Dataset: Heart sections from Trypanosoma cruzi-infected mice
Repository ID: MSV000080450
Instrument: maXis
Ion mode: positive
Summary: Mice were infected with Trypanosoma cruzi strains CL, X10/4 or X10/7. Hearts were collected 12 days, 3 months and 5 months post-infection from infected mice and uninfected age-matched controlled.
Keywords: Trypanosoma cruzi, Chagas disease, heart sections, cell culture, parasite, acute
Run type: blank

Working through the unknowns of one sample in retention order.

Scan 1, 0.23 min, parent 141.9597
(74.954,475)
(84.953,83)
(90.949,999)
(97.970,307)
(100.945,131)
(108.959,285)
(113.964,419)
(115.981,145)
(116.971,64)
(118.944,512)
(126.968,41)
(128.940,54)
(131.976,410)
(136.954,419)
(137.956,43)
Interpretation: Likely inorganic or metal-containing ion.

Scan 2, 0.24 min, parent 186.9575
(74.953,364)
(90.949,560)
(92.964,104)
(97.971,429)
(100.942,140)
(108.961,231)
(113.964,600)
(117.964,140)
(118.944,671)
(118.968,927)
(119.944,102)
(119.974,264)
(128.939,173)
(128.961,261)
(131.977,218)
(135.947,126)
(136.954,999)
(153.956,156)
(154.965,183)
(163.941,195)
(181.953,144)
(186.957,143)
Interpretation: Likely inorganic or metal-containing ion.

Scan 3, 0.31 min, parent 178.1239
(91.056,999) [C7H7+ (loss of C4H9NO)]
(119.050,417) [C8H7O+ (loss of C3H9N)]
(178.123,380) [precursor]
Interpretation: Composition C11H16NO+; not identified further. A better scan would help confirm this.
